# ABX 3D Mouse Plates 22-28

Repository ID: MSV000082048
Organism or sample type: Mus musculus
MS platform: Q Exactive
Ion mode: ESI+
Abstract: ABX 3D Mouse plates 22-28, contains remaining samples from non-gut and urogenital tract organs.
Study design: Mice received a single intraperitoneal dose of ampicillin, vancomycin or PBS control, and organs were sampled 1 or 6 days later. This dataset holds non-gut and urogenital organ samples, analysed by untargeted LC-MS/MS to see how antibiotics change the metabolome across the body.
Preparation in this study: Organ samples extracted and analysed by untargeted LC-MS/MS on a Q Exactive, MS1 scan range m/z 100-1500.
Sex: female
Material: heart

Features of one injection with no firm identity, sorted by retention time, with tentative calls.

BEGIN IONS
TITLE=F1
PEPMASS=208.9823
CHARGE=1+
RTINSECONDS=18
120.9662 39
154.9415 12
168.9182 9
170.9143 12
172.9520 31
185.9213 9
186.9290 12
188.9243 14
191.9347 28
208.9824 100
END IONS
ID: Tentatively 2-phosphoglyceric acid, O=C(O)C(CO)OP(=O)(O)O or a related isomer (C3H7O7P, [M+Na]+).

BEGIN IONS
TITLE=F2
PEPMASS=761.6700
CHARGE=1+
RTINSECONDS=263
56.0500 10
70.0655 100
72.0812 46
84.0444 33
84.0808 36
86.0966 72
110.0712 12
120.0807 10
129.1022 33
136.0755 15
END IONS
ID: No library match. No formula scored well. Fragments with one fitting formula: 136.0755 C8H10NO+, 129.1022 C6H13N2O+, 120.0807 C8H10N+, 110.0712 C5H8N3+, 86.0966 C5H12N+, 84.0808 C5H10N+, 84.0444 C4H6NO+, 72.0812 C4H10N+, 70.0655 C4H8N+, 56.0500 C3H6N+. Possible markers: 86.0966 (leucine or isoleucine immonium), 84.0808 (lysine or pipecolate immonium), 84.0444 (glutamate or glutamine fragment).

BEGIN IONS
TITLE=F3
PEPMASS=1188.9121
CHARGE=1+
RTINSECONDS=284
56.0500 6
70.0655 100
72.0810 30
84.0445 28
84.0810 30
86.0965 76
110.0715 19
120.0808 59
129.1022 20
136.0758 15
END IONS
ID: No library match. No formula scored well. Fragments with one fitting formula: 136.0758 C8H10NO+, 129.1022 C6H13N2O+, 120.0808 C8H10N+, 110.0715 C5H8N3+, 86.0965 C5H12N+, 84.0810 C5H10N+, 84.0445 C4H6NO+, 72.0810 C4H10N+, 70.0655 C4H8N+, 56.0500 C3H6N+. Possible markers: 136.0758 (tyrosine immonium), 120.0808 (phenylalanine immonium), 110.0715 (histidine immonium).

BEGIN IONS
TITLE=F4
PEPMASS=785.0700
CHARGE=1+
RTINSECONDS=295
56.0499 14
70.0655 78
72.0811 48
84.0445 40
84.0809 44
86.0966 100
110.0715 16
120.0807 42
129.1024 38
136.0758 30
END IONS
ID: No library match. No formula scored well. Fragments with one fitting formula: 136.0758 C8H10NO+, 129.1024 C6H13N2O+, 120.0807 C8H10N+, 110.0715 C5H8N3+, 86.0966 C5H12N+, 84.0809 C5H10N+, 84.0445 C4H6NO+, 72.0811 C4H10N+, 70.0655 C4H8N+, 56.0499 C3H6N+. Possible markers: 136.0758 (tyrosine immonium), 120.0807 (phenylalanine immonium), 110.0715 (histidine immonium).

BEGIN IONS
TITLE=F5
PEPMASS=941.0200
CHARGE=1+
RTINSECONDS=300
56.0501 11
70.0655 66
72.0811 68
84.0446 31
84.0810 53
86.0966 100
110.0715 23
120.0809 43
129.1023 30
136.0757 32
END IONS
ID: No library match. No formula scored well. Fragments with one fitting formula: 136.0757 C8H10NO+, 129.1023 C6H13N2O+, 120.0809 C8H10N+, 110.0715 C5H8N3+, 86.0966 C5H12N+, 84.0810 C5H10N+, 84.0446 C4H6NO+, 72.0811 C4H10N+, 70.0655 C4H8N+, 56.0501 C3H6N+. Possible markers: 136.0757 (tyrosine immonium), 120.0809 (phenylalanine immonium), 110.0715 (histidine immonium).

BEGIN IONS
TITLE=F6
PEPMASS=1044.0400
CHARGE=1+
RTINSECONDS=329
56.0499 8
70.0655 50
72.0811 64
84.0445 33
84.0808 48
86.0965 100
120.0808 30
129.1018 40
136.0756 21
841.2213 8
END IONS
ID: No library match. No formula scored well. Fragments with one fitting formula: 136.0756 C8H10NO+, 120.0808 C8H10N+, 86.0965 C5H12N+, 84.0808 C5H10N+, 84.0445 C4H6NO+, 72.0811 C4H10N+, 70.0655 C4H8N+, 56.0499 C3H6N+. Possible markers: 136.0756 (tyrosine immonium), 120.0808 (phenylalanine immonium), 86.0965 (leucine or isoleucine immonium).

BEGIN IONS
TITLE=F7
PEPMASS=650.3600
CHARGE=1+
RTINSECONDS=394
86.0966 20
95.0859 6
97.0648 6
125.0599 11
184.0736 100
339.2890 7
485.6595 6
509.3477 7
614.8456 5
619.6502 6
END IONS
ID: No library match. No formula scored well. Fragments with one fitting formula: 125.0599 C7H9O2+, 97.0648 C6H9O+, 95.0859 C7H11+, 86.0966 C5H12N+.

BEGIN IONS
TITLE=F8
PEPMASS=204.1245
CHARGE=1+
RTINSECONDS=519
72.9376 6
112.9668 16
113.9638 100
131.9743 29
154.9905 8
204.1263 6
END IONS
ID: Tentative composition C10H14N5+. The call may need more than this one scan. Much of the strong signal is not assigned to this ion.
